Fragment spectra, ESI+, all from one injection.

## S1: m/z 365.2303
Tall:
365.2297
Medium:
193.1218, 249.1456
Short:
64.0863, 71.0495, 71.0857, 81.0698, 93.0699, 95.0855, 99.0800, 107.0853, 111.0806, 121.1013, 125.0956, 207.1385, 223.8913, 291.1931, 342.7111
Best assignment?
By mass alone: 125.0956 C8H13O+, 121.1013 C9H13+, 111.0806 C7H11O+, 107.0853 C8H11+, 99.0800 C6H11O+, 95.0855 C7H11+, 93.0699 C7H9+, 81.0698 C6H9+, 71.0857 C5H11+, 71.0495 C4H7O+. RT = 5.7 min

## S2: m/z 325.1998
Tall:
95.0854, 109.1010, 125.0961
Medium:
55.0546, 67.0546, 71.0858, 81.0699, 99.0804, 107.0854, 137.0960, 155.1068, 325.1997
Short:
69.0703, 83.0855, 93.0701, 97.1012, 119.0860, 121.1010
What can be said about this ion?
Best ion formula, uncertain: C18H29O5+. Estimated probability 0.85. RT = 5.7 min.
Peaks:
325.1997 precursor
155.1068 C9H15O2+
137.0960 C9H13O+
125.0961 C8H13O+
121.1010 C9H13+
119.0860 C9H11+
109.1010 C8H13+
107.0854 C8H11+
99.0804 C6H11O+
97.1012 C7H13+
95.0854 C7H11+
93.0701 C7H9+
83.0855 C6H11+
81.0699 C6H9+
71.0858 C5H11+
69.0703 C5H9+
67.0546 C5H7+
55.0546 C4H7+

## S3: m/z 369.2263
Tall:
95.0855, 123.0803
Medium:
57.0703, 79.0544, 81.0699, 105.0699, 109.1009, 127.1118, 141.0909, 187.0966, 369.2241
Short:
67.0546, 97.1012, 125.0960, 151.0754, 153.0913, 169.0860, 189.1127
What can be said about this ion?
Likely formula C20H32O6 ([M+H]+, ion C20H33O6+). Estimated probability 0.74. RT = 5.8 min.
Peaks:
369.2241 precursor
189.1127 C9H17O4+
187.0966 C9H15O4+
169.0860 C9H13O3+
151.0754 C9H11O2+
141.0909 C8H13O2+
127.1118 C8H15O+
125.0960 C8H13O+
123.0803 C8H11O+
109.1009 C8H13+
105.0699 C8H9+
97.1012 C7H13+
95.0855 C7H11+
81.0699 C6H9+
79.0544 C6H7+
67.0546 C5H7+
57.0703 C4H9+

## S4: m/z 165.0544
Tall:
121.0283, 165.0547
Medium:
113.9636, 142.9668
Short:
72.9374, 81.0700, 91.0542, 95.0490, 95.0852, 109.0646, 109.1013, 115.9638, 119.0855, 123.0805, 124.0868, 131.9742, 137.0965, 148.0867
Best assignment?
Best ion formula, uncertain: C9H9O3+. RT = 6.0 min

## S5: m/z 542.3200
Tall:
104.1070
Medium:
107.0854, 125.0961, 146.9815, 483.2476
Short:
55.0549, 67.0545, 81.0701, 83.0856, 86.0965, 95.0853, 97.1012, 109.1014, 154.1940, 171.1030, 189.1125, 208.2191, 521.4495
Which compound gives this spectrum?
Likely the lipid LPC 18:2 (C26H50NO7P, [M+Na]+). Estimated probability 0.71. RT = 6.0 min.
Peaks:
483.2476 C23H41NaO7P+ (loss of C3H9N)
189.1125 C9H17O4+
146.9815 C2H5NaO4P+
125.0961 C8H13O+
109.1014 C8H13+
107.0854 C8H11+
104.1070 C5H14NO+
97.1012 C7H13+
95.0853 C7H11+
86.0965 C5H12N+
83.0856 C6H11+
81.0701 C6H9+
67.0545 C5H7+
55.0549 C4H7+

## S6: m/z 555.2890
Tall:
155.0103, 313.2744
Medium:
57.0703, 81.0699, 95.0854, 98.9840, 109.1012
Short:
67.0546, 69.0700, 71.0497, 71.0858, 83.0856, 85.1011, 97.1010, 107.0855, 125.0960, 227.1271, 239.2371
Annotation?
Likely the lipid LPI 16:0 (C25H49O12P, [M+H-H2O]+). Estimated probability 0.81. RT = 6.1 min.
Peaks:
313.2744 C19H37O3+
239.2371 C16H31O+
227.1271 C12H19O4+
155.0103 C3H8O5P+
125.0960 C8H13O+
109.1012 C8H13+
107.0855 C8H11+
98.9840 H4O4P+
97.1010 C7H13+
95.0854 C7H11+
85.1011 C6H13+
83.0856 C6H11+
81.0699 C6H9+
71.0858 C5H11+
71.0497 C4H7O+
69.0700 C5H9+
67.0546 C5H7+
57.0703 C4H9+

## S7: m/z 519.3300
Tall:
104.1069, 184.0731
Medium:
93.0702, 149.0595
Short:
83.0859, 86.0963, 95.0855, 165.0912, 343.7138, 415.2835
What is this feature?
By mass alone: 165.0912 C10H13O2+, 104.1069 C5H14NO+, 95.0855 C7H11+, 93.0702 C7H9+, 86.0963 C5H12N+, 83.0859 C6H11+. RT = 6.1 min

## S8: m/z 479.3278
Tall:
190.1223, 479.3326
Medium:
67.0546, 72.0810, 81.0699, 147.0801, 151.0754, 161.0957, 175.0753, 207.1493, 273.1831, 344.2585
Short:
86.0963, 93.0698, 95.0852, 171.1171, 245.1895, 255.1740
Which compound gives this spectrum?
By mass alone: 171.1171 C13H15+, 151.0754 C9H11O2+, 95.0852 C7H11+, 93.0698 C7H9+, 86.0963 C5H12N+, 81.0699 C6H9+, 72.0810 C4H10N+, 67.0546 C5H7+. RT = 6.2 min

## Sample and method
Species: Homo sapiens
Instrument: Q Exactive
Treatment: sleep restriction/sleep loss
Material: stool
Method: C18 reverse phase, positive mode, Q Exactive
Extract: ethanol-water (9:1)
Time: visit 2
Study: ONR Primary - Stool
MassIVE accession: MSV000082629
